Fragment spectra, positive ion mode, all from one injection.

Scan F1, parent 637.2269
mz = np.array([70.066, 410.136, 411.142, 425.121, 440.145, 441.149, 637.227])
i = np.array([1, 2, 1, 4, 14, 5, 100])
Likely formula C32H38O12 ([M+Na]+, ion C32H38NaO12+). Eluted at 897 s.

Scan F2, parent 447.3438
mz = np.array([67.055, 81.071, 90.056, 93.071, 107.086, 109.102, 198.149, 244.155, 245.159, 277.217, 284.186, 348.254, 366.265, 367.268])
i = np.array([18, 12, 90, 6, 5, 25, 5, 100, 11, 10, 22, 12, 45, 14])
ann = ["C5H7+", "C6H9+", "C3H8NO2+", "C7H9+", "C8H11+", "C8H13+", "C11H20NO2+", "C12H22NO4+", "", "", "", "C21H34NO3+ (loss of C2H13NO3)", "C21H36NO4+ (loss of C2H11NO2)", ""]
Ion formula probably C23H47N2O6+. Confidence 0.65. Eluted at 891 s.

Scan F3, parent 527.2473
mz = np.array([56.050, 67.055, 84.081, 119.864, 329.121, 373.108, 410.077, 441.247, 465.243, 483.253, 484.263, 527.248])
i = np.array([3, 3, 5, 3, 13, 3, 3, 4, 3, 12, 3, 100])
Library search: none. No formula scored well. Low-mass fragments fit 84.081 C5H10N+, 67.055 C5H7+, 56.050 C3H6N+. Possible markers: 84.081 (lysine or pipecolate immonium). Eluted at 900 s.

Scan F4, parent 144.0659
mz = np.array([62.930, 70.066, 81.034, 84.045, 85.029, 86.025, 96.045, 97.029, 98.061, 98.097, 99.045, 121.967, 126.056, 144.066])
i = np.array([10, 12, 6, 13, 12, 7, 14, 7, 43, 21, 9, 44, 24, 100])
ann = ["", "C4H8N+ (loss of C2H2O3)", "C5H5O+ (loss of CH5NO2)", "C4H6NO+ (loss of C2H4O2)", "C4H5O2+ (loss of C2H5NO)", "C3H4NO2+ (loss of C3H6O)", "C5H6NO+ (loss of CH4O2)", "C5H5O2+ (loss of CH5NO)", "C5H8NO+ (loss of CH2O2)", "", "C5H7O2+ (loss of CH3NO)", "", "C6H8NO2+ (loss of H2O)", "C6H10NO3+ (precursor)"]
Ion formula C6H10NO3+; adduct and structure open. Confidence 1.00. Eluted at 892 s.

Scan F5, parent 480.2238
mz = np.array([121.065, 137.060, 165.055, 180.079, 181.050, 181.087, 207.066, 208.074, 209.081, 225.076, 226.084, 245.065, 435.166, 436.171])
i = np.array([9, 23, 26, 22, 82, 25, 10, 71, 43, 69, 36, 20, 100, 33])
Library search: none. No formula scored well. Mass differences fit C2H7N to 435.166. Low-mass fragments fit 121.065 C8H9O+. Eluted at 904 s.

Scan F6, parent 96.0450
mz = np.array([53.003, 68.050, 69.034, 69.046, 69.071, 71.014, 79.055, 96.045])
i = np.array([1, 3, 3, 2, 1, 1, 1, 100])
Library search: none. No formula scored well. Mass differences fit HCN to 69.034, CO to 68.050. Eluted at 896 s.

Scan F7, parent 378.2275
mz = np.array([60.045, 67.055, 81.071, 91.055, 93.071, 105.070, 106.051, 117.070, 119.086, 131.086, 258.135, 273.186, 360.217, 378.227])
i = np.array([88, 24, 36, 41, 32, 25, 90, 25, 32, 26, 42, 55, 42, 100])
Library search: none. No formula scored well. Mass differences fit H2O to 360.217. Low-mass fragments fit 131.086 C10H11+, 119.086 C9H11+, 117.070 C9H9+, 106.051 C3H8NO3+, 105.070 C8H9+, 93.071 C7H9+, 91.055 C7H7+, 81.071 C6H9+, 67.055 C5H7+. Possible markers: 91.055 (benzyl or tropylium). Eluted at 897 s.

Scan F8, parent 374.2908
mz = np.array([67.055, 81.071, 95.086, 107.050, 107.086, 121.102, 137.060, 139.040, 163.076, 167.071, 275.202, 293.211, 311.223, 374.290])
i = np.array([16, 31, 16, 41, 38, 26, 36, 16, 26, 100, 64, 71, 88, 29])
ann = ["C5H7+", "C6H9+", "C7H11+", "C7H7O+", "C8H11+", "C9H13+", "C8H9O2+", "C7H7O3+", "C10H11O2+", "C9H11O3+", "C18H27O2+ (loss of C2H13NO3)", "", "C18H31O4+ (loss of C2H9NO)", "C20H40NO5+ (precursor)"]
Ion formula probably C20H40NO5+. Confidence 0.82. Eluted at 901 s.

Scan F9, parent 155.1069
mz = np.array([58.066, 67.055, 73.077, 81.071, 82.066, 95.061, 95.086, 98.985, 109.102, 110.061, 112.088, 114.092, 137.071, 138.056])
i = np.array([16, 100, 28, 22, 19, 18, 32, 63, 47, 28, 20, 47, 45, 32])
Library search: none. No formula scored well. Mass differences fit CH2O2 to 109.102, C2H4O2 to 95.086. Low-mass fragments fit 114.092 C6H12NO+, 112.088 C5H10N3+, 110.061 C6H8NO+, 109.102 C8H13+, 95.086 C7H11+, 95.061 C5H7N2+, 81.071 C6H9+. Eluted at 903 s.

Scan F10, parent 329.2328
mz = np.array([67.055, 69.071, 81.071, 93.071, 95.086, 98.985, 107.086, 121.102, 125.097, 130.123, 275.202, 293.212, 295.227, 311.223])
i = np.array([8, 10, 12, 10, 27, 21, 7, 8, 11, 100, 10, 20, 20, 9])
Ion formula C18H33O5+; adduct and structure open. Some main peaks are unassigned, so the spectrum may be mixed. Eluted at 898 s.

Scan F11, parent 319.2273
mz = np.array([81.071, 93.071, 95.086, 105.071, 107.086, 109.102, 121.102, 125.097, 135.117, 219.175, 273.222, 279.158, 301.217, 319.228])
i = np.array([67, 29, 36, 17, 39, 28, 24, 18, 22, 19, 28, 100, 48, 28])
ann = ["C6H9+", "C7H9+", "C7H11+", "C8H9+", "C8H11+", "C8H13+", "C9H13+", "C8H13O+", "C10H15+", "C15H23O+", "C19H29O+ (loss of CH2O2)", "", "C20H29O2+ (loss of H2O)", "C20H31O3+ (precursor)"]
Ion formula C20H31O3+; adduct and structure open. Confidence 1.00. Eluted at 903 s.

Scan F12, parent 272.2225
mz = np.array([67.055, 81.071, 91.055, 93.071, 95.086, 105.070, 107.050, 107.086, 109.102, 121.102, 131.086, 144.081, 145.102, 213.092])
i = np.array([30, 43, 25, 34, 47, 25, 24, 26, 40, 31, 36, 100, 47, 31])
ann = ["C5H7+", "C6H9+", "C7H7+", "C7H9+", "C7H11+", "C8H9+", "C7H7O+", "C8H11+", "C8H13+", "C9H13+", "C10H11+", "", "C11H13+", ""]
Likely formula C15H26O3 ([M+NH4]+, ion C15H30NO3+). Confidence 0.88. Eluted at 897 s.

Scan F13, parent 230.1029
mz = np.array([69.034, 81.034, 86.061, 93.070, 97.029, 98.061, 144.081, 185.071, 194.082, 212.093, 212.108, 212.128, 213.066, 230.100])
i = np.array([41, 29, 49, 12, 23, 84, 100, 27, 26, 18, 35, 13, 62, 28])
ann = ["C4H5O+", "C5H5O+", "C4H8NO+", "C7H9+", "C5H5O2+", "C5H8NO+", "", "", "C10H12NO3+ (loss of 2 H2O)", "C10H14NO4+ (loss of H2O)", "", "", "", ""]
Ion formula C10H16NO5+; adduct and structure open. Confidence 0.90. Eluted at 895 s.

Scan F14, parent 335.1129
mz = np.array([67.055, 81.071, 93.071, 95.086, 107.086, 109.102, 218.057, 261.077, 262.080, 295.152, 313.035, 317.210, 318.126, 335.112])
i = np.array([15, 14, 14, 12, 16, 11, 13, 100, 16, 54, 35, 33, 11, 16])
Ion formula C17H19O7+; adduct and structure open. This scan alone may not settle the call. Eluted at 894 s.

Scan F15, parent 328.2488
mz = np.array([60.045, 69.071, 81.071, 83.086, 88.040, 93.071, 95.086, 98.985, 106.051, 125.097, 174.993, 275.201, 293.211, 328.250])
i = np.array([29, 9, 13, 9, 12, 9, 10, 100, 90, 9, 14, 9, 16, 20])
ann = ["C2H6NO+", "C5H9+", "C6H9+", "C6H11+", "C3H6NO2+", "C7H9+", "C7H11+", "", "C3H8NO3+", "C8H13O+", "", "C18H27O2+ (loss of 2 H2O + NH3)", "", "C18H34NO4+ (precursor)"]
Likely formula C18H33NO4 ([M+H]+, ion C18H34NO4+). Confidence 0.87. Eluted at 895 s.

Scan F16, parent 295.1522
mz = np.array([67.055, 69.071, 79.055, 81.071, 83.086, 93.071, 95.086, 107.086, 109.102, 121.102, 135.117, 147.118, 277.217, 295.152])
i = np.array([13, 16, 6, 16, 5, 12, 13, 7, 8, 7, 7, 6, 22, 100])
ann = ["C5H7+", "C5H9+", "C6H7+", "C6H9+", "C6H11+", "C7H9+", "C7H11+", "C8H11+", "C8H13+", "C9H13+", "C10H15+", "C11H15+", "", "C14H24NaO5+ (precursor)"]
Ion formula probably C14H24NaO5+. Confidence 0.52. Eluted at 895 s.

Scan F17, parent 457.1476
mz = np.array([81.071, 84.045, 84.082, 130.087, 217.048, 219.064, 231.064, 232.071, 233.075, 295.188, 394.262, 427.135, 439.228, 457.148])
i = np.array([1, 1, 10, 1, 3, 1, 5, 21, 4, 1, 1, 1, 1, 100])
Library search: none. No formula scored well. Low-mass fragments fit 130.087 C6H12NO2+, 84.082 C5H10N+. Possible markers: 84.082 (lysine or pipecolate immonium). Eluted at 902 s.

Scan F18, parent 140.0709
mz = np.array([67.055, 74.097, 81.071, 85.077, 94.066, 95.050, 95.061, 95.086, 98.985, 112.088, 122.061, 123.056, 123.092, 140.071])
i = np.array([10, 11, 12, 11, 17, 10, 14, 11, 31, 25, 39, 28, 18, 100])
Ion formula C7H10NO2+; adduct and structure open. Eluted at 903 s.

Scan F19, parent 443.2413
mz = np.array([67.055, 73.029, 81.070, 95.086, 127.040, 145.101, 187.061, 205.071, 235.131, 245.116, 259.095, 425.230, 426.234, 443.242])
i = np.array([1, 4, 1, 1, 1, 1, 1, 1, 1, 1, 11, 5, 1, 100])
ann = ["C5H7+", "C3H5O2+", "C6H9+", "C7H11+", "C6H7O3+", "C11H13+", "C8H11O5+", "C8H13O6+", "C12H20NaO3+", "C13H18NaO3+", "C13H16NaO4+", "", "", "C24H36NaO6+ (precursor)"]
Tentatively the lipid FA 24:6;O4 (C24H36O6, [M+Na]+). Confidence 0.59. Eluted at 891 s.

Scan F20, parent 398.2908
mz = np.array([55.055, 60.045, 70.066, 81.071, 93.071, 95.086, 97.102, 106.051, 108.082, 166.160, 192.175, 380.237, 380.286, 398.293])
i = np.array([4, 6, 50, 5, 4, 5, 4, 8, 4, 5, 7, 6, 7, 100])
ann = ["C4H7+", "C2H6NO+", "C4H8N+", "C6H9+", "C7H9+", "C7H11+", "C7H13+", "C3H8NO3+", "C7H10N+", "C11H20N+", "C13H22N+", "", "", "C22H40NO5+ (precursor)"]
Likely formula C22H39NO5 ([M+H]+, ion C22H40NO5+). Confidence 0.77. Eluted at 895 s.

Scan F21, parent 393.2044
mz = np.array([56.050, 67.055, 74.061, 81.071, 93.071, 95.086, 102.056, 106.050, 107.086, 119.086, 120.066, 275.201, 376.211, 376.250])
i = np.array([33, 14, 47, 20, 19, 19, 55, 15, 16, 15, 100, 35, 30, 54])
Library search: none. No formula scored well. Low-mass fragments fit 120.066 C4H10NO3+, 119.086 C9H11+, 107.086 C8H11+, 106.050 C3H8NO3+, 102.056 C4H8NO2+, 95.086 C7H11+, 93.071 C7H9+, 81.071 C6H9+, 74.061 C3H8NO+, 67.055 C5H7+. Eluted at 904 s.

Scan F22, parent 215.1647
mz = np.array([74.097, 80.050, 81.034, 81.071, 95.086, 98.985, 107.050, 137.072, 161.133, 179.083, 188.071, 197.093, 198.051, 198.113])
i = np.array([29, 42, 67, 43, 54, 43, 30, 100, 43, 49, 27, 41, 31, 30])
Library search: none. No formula scored well. Mass differences fit 3 H2O to 161.133. Low-mass fragments fit 95.086 C7H11+, 81.071 C6H9+. Eluted at 899 s.

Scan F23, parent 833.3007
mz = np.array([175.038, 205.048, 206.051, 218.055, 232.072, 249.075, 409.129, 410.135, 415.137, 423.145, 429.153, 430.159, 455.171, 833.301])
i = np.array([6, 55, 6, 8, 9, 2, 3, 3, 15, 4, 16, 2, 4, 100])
ann = ["C8H8NaO3+", "C9H10NaO4+", "", "", "C11H13NaO4+•", "", "C23H21O7+", "", "", "C24H23O7+", "C21H26NaO8+", "", "C23H28NaO8+", "C42H50NaO16+ (precursor)"]
Tentatively COc1cc(C(O)C(CO)Oc2c(OC)cc(C(O)C(CO)Oc3c(OC)cc(C4Oc5c(OC)cc(C=CCO)cc5C4CO)cc3OC)cc2OC)ccc1O or a related isomer (C42H50O16, [M+Na]+). Confidence 0.51. Eluted at 898 s.
Possible structures for C42H50O16 [M+Na]+ (probability): COc1cc(C(O)C(CO)Oc2c(OC)cc(C(O)C(CO)Oc3c(OC)cc(C4Oc5c(OC)cc(C=CCO)cc5C4CO)cc3OC)cc2OC)ccc1O, p=0.31; COc1cc(C(O)C(CO)Oc2c(OC)cc(C3OCC4C(c5cc(OC)c(OC(CO)C(O)c6ccc(O)c(OC)c6)c(OC)c5)OCC34)cc2OC)ccc1O, p=0.05; Phyllostadimer A, COc1cc(C(O)C2COC(c3cc(OC)c(O)c(OC)c3)C(C3COC(C(O)c4ccc(O)c(OC)c4)COC3c3cc(OC)c(O)c(OC)c3)CO2)ccc1O, p=0.04; COc1cc(C(O)C(CO)Oc2c(OC)cc(C3OCC4C(c5cc(OC)c(OC(CO)C(O)c6cccc(O)c6OC)c(OC)c5)OCC34)cc2OC)ccc1O, p=0.04; something else, p=0.56

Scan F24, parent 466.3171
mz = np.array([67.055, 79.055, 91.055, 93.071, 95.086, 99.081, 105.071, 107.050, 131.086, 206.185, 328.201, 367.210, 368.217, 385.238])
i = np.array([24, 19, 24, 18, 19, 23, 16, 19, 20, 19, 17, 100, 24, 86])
Ion formula probably C26H44NO6+. Eluted at 892 s.

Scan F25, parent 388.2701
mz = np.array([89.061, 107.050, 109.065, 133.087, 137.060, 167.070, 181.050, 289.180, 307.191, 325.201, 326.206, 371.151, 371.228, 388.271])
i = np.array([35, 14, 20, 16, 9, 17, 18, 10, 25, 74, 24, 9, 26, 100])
ann = ["C4H9O2+", "C7H7O+", "C7H9O+", "C6H13O3+", "C8H9O2+", "C9H11O3+", "C9H9O4+", "", "C18H27O4+ (loss of C2H11NO2)", "", "", "", "", "C20H38NO6+ (precursor)"]
Ion formula probably C20H38NO6+. Another ion of the same compound would help confirm this. Confidence 0.88. Eluted at 890 s.

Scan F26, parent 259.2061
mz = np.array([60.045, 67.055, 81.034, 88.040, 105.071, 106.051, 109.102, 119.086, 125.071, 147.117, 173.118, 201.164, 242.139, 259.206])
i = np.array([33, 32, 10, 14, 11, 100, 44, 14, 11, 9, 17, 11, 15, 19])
Ion formula C18H27O+; adduct and structure open. Some main peaks are unassigned, so the spectrum may be mixed. Eluted at 894 s.

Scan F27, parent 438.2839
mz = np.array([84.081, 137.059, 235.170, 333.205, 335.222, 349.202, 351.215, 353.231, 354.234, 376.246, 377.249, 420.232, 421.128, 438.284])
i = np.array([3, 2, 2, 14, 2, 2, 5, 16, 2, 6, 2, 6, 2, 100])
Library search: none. No formula scored well. Low-mass fragments fit 84.081 C5H10N+. Possible markers: 84.081 (lysine or pipecolate immonium). Eluted at 900 s.

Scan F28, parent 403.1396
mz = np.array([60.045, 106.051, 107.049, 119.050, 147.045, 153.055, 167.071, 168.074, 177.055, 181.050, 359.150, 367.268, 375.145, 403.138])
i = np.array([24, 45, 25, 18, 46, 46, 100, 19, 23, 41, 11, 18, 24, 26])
ann = ["", "", "C7H7O+", "C8H7O+", "C9H7O2+", "C8H9O3+", "C9H11O3+", "", "C10H9O3+", "C9H9O4+", "", "", "C20H23O7+ (loss of CO)", "C21H23O8+ (precursor)"]
Ion formula probably C21H23O8+. Confidence 0.65. Eluted at 900 s.

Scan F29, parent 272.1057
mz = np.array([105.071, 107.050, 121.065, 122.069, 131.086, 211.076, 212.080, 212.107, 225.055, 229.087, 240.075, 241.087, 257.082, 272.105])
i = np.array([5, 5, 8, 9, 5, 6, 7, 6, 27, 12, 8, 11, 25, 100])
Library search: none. No formula scored well. Mass differences fit C2H8NO4P to 131.086. Low-mass fragments fit 131.086 C10H11+, 121.065 C8H9O+, 107.050 C7H7O+, 105.071 C8H9+. Eluted at 891 s.

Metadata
Sample origin: Cyrtopodium glutiniferum
Instrument: Q Exactive Plus
Preparation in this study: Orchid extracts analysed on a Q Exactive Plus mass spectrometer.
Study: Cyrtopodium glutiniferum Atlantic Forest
